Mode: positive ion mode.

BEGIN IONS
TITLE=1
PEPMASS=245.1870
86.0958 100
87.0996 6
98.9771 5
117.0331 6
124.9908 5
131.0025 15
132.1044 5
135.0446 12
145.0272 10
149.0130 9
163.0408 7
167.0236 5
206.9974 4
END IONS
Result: Tentative composition C12H25N2O3+. This spectrum alone may not be enough to confirm it. RT = 2.6 min.
Assigned peaks: 86.0958 C5H12N+ (C7H13NO3 lost); 117.0331 C8H5O+ (C4H20N2O2 lost)
Possible structures for C12H24N2O3 [M+H]+ (probability): 20% Leucylleucine, CC(C)CC(N)C(=O)NC(CC(C)C)C(=O)O; 3% H-Leu-Ile-OH, CCC(C)C(NC(=O)C(N)CC(C)C)C(=O)O; 77% not listed

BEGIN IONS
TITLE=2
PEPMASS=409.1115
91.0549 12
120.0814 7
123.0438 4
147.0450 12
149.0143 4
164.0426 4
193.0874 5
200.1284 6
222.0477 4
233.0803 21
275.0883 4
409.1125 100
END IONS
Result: Fragments with one fitting formula: 120.0814 C8H10N+, 91.0549 C7H7+. Candidate ion formulas, none certain: C18H22ClN4O3S+, score 0.12. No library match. RT = 2.9 min

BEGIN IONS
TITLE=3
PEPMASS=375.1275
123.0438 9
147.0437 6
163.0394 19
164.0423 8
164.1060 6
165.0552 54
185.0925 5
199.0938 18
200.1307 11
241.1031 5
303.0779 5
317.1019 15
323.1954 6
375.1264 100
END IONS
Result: Likely formula C14H24O10 ([M+Na]+, ion C14H24NaO10+). A better scan would help confirm this. RT = 2.6 min.
Assigned peaks: 123.0438 C7H7O2+; 147.0437 C9H7O2+; 163.0394 C9H7O3+; 165.0552 C9H9O3+; 199.0938 C8H16NaO4+ (C6H8O6 lost); 375.1264 precursor

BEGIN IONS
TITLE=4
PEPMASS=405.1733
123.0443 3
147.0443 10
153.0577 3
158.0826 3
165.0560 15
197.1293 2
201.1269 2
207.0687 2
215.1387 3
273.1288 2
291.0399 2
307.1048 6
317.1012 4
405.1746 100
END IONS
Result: Neutral losses: C5H8O4 to 273.1288. No formula scored well. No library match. RT = 2.7 min

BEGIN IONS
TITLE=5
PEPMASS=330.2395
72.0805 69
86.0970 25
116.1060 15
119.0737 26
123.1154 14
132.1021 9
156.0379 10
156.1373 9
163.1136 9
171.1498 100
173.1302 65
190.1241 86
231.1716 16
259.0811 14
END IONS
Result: Likely formula C16H31N3O4 ([M+H]+, ion C16H32N3O4+). A better scan would help confirm this. RT = 2.9 min.
Assigned peaks: 72.0805 C4H10N+; 86.0970 C5H12N+; 119.0737 C8H9N+•; 132.1021 C6H14NO2+ (C10H18N2O2 lost); 171.1498 C9H19N2O+ (C7H13NO3 lost); 231.1716 C11H23N2O3+ (C5H9NO lost)

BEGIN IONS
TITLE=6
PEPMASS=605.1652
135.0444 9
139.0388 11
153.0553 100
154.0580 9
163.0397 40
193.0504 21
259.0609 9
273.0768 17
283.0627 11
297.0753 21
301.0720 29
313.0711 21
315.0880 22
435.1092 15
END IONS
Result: Likely formula C32H28O12 ([M+H]+, ion C32H29O12+). RT = 2.6 min.
Assigned peaks: 135.0444 C8H7O2+; 139.0388 C7H7O3+; 153.0553 C8H9O3+; 163.0397 C9H7O3+; 193.0504 C10H9O4+; 259.0609 C14H11O5+; 273.0768 C15H13O5+; 297.0753 C17H13O5+; 301.0720 C16H13O6+; 313.0711 C17H13O6+; 315.0880 C17H15O6+; 435.1092 C24H19O8+ (C8H10O4 lost)

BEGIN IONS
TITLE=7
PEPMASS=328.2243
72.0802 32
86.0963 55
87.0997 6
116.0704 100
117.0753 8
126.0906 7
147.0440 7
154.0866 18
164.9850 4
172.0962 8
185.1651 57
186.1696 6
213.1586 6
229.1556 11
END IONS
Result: [M+H]+ of C16H29N3O4; a weak lead is Leu-Val-Pro, CC(C)CC(N)C(=O)NC(C(=O)N1CCCC1C(=O)O)C(C)C or something close to it. RT = 2.4 min.
Assigned peaks: 72.0802 C4H10N+; 86.0963 C5H12N+; 116.0704 C5H10NO2+; 126.0906 C7H12NO+; 147.0440 C9H7O2+ (C7H23N3O2 lost); 154.0866 C8H12NO2+ (C8H18N2O2 lost); 172.0962 C8H14NO3+ (C8H16N2O lost); 185.1651 C10H21N2O+ (C6H9NO3 lost); 229.1556 C11H21N2O3+ (C5H9NO lost)
Possible structures for C16H29N3O4 [M+H]+ (probability): 10% Ile-Val-Pro, CCC(C)C(N)C(=O)NC(C(=O)N1CCCC1C(=O)O)C(C)C; 8% Val-Ile-Pro, CCC(C)C(NC(=O)C(N)C(C)C)C(=O)N1CCCC1C(=O)O; 6% Leu-Val-Pro, CC(C)CC(N)C(=O)NC(C(=O)N1CCCC1C(=O)O)C(C)C; 4% Val-Leu-Pro, CC(C)CC(NC(=O)C(N)C(C)C)C(=O)N1CCCC1C(=O)O; 72% not listed

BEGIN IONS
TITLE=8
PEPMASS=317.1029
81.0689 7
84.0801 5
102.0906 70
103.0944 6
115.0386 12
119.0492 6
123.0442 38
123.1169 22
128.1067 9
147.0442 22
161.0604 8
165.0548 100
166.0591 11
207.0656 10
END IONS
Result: Likely formula C17H16O6 ([M+H]+, ion C17H17O6+). RT = 2.3 min.
Assigned peaks: 115.0386 C5H7O3+; 119.0492 C8H7O+ (C9H10O5 lost); 123.0442 C7H7O2+ (C10H10O4 lost); 147.0442 C9H7O2+ (C8H10O4 lost); 161.0604 C10H9O2+ (C7H8O4 lost); 165.0548 C9H9O3+ (C8H8O3 lost); 207.0656 C11H11O4+ (C6H6O2 lost)

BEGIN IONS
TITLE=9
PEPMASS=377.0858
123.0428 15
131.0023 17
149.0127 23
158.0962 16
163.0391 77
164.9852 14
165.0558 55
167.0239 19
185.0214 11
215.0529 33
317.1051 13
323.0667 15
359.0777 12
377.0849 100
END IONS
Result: [M+Na]+ of C16H18O9; best candidate, uncertain: Chlorogenic Acid, O=C(C=Cc1ccc(O)c(O)c1)OC1CC(O)(C(=O)O)CC(O)C1O. RT = 2.0 min.
Assigned peaks: 163.0391 C9H7O3+; 165.0558 C9H9O3+; 185.0214 C9H6NaO3+ (C7H12O6 lost); 215.0529 C7H12NaO6+ (C9H6O3 lost); 377.0849 precursor
Possible structures for C16H18O9 [M+Na]+ (probability): 66% Chlorogenic Acid, O=C(C=Cc1ccc(O)c(O)c1)OC1CC(O)(C(=O)O)CC(O)C1O; 15% Cryptochlorogenic acid, O=C(C=Cc1ccc(O)c(O)c1)OC1C(O)CC(O)(C(=O)O)CC1O; 3% 1-Caffeoylquinic acid, O=C(C=Cc1ccc(O)c(O)c1)OC1(C(=O)O)CC(O)C(O)C(O)C1; 16% not listed

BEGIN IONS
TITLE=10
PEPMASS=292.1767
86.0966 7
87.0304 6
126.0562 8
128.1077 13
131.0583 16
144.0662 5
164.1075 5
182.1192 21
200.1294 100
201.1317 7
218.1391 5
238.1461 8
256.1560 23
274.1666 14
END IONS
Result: Likely formula C13H25NO6 ([M+H]+, ion C13H26NO6+). RT = 2.6 min.
Assigned peaks: 86.0966 C5H12N+; 128.1077 C7H14NO+ (C6H12O5 lost); 144.0662 C6H10NO3+ (C7H16O3 lost); 164.1075 C10H14NO+ (C3H12O5 lost); 200.1294 C10H18NO3+ (C3H8O3 lost); 218.1391 C10H20NO4+ (C3H6O2 lost); 256.1560 C13H22NO4+ (2 H2O lost); 274.1666 C13H24NO5+ (H2O lost)

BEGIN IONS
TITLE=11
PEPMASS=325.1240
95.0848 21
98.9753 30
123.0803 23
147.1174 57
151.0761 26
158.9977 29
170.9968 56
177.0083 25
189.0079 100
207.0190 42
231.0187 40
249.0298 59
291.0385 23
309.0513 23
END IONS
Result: Reads as metal adduct ion. RT = 2.8 min

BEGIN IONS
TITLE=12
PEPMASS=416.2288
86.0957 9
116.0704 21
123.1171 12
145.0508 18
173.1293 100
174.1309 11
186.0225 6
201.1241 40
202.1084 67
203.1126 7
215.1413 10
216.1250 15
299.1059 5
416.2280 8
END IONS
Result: Composition C20H34NO8+; not identified further. A better scan would help confirm this. Some main peaks are unassigned, so the spectrum may be mixed. RT = 2.9 min

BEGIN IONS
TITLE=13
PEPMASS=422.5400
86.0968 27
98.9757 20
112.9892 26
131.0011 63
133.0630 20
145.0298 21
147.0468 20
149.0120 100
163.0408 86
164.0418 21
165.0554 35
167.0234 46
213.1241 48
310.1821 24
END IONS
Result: Fragments with one fitting formula: 86.0968 C5H12N+. No formula scored well. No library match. RT = 2.3 min

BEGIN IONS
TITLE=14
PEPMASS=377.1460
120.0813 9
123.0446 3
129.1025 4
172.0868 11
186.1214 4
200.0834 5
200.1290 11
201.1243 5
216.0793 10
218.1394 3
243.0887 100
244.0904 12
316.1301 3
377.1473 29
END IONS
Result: Likely Riboflavin, Cc1cc2nc3c(=O)[nH]c(=O)nc-3n(CC(O)C(O)C(O)CO)c2cc1C (C17H20N4O6, [M+H]+). Likely class: Pteridines and derivatives. RT = 2.8 min.
Assigned peaks: 120.0813 C8H10N+; 172.0868 C10H10N3+; 201.1243 C9H17N2O3+ (C8H4N2O3 lost); 243.0887 C12H11N4O2+ (C5H10O4 lost); 377.1473 precursor
Possible structures for C17H20N4O6 [M+H]+ (probability): 89% Riboflavin, Cc1cc2nc3c(=O)[nH]c(=O)nc-3n(CC(O)C(O)C(O)CO)c2cc1C; 11% not listed

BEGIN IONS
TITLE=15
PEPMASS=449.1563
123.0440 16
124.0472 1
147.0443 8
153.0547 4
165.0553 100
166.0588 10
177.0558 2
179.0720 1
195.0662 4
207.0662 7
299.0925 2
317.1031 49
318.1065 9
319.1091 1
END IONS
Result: Candidate ion formulas, none certain: C21H25N2O9+, score 0.35. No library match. RT = 2.5 min

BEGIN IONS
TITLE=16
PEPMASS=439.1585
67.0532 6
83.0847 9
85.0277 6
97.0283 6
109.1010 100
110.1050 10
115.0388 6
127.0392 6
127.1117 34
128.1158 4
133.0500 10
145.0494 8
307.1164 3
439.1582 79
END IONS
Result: Tentative composition C19H28NaO10+. This ion alone may not settle the call. RT = 2.9 min.
Assigned peaks: 83.0847 C6H11+; 85.0277 C4H5O2+; 97.0283 C5H5O2+; 109.1010 C8H13+; 115.0388 C5H7O3+; 127.0392 C6H7O3+; 127.1117 C8H15O+; 133.0500 C5H9O4+; 145.0494 C6H9O4+; 439.1582 precursor

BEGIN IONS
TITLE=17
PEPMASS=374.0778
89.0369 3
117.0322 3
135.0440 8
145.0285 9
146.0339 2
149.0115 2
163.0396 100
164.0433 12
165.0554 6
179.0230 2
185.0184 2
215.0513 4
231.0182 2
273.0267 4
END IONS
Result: No formula scored well. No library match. RT = 2.0 min

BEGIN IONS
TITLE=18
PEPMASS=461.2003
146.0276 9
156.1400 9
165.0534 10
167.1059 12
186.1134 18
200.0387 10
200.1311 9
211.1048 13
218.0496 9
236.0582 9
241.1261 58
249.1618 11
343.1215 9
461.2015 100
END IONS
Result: No formula scored well. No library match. RT = 2.9 min

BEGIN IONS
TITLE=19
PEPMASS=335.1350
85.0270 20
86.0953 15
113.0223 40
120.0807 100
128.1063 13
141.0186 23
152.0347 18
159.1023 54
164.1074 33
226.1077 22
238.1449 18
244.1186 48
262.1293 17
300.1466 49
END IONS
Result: Neutral losses: C6H8O6 to 159.1023. Fragments with one fitting formula: 164.1074 C10H14NO+, 159.1023 C8H15O3+, 120.0807 C8H10N+. No formula scored well. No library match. RT = 2.6 min

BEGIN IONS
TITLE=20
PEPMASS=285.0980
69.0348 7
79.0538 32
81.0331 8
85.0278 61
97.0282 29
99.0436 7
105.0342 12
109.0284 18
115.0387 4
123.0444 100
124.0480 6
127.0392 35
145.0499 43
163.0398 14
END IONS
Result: Likely Benzoyl-beta-D-glucoside, O=C(OC1OC(CO)C(O)C(O)C1O)c1ccccc1 or a close isomer (C13H16O7, [M+H]+). Likely class: Organooxygen compounds. RT = 2.1 min.
Assigned peaks: 79.0538 C6H7+; 81.0331 C5H5O+; 85.0278 C4H5O2+; 97.0282 C5H5O2+ (C8H12O5 lost); 99.0436 C5H7O2+ (C8H10O5 lost); 105.0342 C7H5O+ (C6H12O6 lost); 109.0284 C6H5O2+ (C7H12O5 lost); 115.0387 C5H7O3+ (C8H10O4 lost); 123.0444 C7H7O2+ (C6H10O5 lost); 127.0392 C6H7O3+ (C7H10O4 lost); 145.0499 C6H9O4+ (C7H8O3 lost); 163.0398 C9H7O3+ (C4H10O4 lost)
Possible structures for C13H16O7 [M+H]+ (probability): 75% Benzoyl-beta-D-glucoside, O=C(OC1OC(CO)C(O)C(O)C1O)c1ccccc1; 25% not listed

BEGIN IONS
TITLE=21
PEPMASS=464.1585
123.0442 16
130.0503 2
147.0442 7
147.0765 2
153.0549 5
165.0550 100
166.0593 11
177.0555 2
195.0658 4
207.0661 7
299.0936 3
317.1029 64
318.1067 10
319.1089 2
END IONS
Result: No formula scored well. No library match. RT = 2.5 min

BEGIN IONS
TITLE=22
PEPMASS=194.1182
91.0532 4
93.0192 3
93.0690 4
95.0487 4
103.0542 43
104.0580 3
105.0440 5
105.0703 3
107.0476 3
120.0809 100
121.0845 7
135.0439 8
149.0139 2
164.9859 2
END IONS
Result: [M+H]+ of C11H15NO2; best candidate, uncertain: Ethyl L-phenylalanate, CCOC(=O)C(N)Cc1ccccc1. RT = 2.7 min.
Assigned peaks: 93.0690 C7H9+ (C4H7NO2 lost); 95.0487 C6H7O+ (C5H9NO lost); 103.0542 C8H7+ (C3H9NO2 lost); 120.0809 C8H10N+ (C3H6O2 lost); 135.0439 C8H7O2+ (C3H9N lost)
Possible structures for C11H15NO2 [M+H]+ (probability): 62% Ethyl L-phenylalanate, CCOC(=O)C(N)Cc1ccccc1; 38% not listed

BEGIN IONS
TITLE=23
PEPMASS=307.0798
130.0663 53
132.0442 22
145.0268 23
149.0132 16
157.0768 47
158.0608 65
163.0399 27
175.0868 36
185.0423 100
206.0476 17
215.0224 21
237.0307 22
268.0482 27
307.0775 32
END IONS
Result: Composition C13H16NaO7+; not identified further. This ion alone may not settle the call. Some main peaks are unassigned, so the spectrum may be mixed. RT = 2.2 min

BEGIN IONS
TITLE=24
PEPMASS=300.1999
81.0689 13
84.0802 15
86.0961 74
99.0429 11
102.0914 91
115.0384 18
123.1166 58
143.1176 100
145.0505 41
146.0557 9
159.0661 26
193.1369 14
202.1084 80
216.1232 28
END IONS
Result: Fragments with one fitting formula: 123.1166 C9H15+, 86.0961 C5H12N+, 84.0802 C5H10N+. No formula scored well. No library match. RT = 3.0 min

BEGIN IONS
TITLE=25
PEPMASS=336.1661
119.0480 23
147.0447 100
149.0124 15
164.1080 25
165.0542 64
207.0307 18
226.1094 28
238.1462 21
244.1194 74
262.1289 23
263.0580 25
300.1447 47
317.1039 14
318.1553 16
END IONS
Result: Neutral losses: H2O to 318.1553, 2 H2O to 300.1447. No formula scored well. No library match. RT = 2.5 min

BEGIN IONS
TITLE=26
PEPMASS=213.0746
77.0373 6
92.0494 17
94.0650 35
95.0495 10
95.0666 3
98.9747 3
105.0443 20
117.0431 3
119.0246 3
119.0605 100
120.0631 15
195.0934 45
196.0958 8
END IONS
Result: Fragments with one fitting formula: 119.0605 C7H7N2+, 105.0443 C6H5N2+, 95.0495 C6H7O+, 94.0650 C6H8N+, 92.0494 C6H6N+. No formula scored well. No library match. RT = 2.7 min

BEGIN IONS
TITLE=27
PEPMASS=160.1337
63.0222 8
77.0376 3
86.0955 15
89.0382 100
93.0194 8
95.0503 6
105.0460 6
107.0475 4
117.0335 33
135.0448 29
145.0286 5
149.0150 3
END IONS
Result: Tentative composition C8H18NO2+. Some main peaks are unassigned, so the spectrum may be mixed. RT = 2.1 min

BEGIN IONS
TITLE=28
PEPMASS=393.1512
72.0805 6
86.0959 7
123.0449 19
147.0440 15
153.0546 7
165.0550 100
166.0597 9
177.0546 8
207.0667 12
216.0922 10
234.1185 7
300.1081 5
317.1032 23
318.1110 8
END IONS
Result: Likely formula C16H20N6O6 ([M+H]+, ion C16H21N6O6+). A better scan would help confirm this. RT = 2.8 min.
Assigned peaks: 72.0805 C4H10N+; 86.0959 C5H12N+; 123.0449 C7H7O2+; 147.0440 C9H7O2+; 153.0546 C8H9O3+; 165.0550 C9H9O3+; 177.0546 C10H9O3+; 207.0667 C12H7N4+ (C4H14N2O6 lost); 300.1081 C14H14N5O3+ (C2H7NO3 lost)
Possible structures for C16H20N6O6 [M+H]+ (probability): 41% COC(=O)NC(C(=O)OC)C(O)Cc1c(C)nc2n(C)c3nc[nH]c3c(=O)n12; 59% not listed

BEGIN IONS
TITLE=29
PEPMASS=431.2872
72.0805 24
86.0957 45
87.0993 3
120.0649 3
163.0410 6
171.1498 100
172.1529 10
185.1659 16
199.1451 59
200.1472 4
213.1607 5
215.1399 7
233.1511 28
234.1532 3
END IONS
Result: Likely formula C20H38N4O6 ([M+H]+, ion C20H39N4O6+). RT = 2.4 min.
Assigned peaks: 72.0805 C4H10N+; 86.0957 C5H12N+; 171.1498 C9H19N2O+; 185.1659 C10H21N2O+; 199.1451 C10H19N2O2+; 213.1607 C11H21N2O2+; 215.1399 C10H19N2O3+; 233.1511 C10H21N2O4+ (C10H18N2O2 lost)
Possible structures for C20H38N4O6 [M+H]+ (probability): 8% CC(C)CC(NC(=O)C(NC(=O)C(N)C(C)C)C(C)C)C(=O)NC(C(=O)O)C(C)O (in silico); 5% CCC(C)C(NC(=O)C(NC(=O)C(N)C(C)C)C(C)C)C(=O)NC(C(=O)O)C(C)O (in silico); 87% not listed

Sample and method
Source given for the study: food metagenome
Mass spectrometer: maXis
Latitude and longitude as deposited: 33.09 N, 116.64 W
Material: particulate matter from fermenting juice
Method: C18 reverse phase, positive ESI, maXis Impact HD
Time: day 21 of fermentation
Strain: apple variety Granny
Extract: methanol
Dataset: GFOP - Food - Plate1-26;28
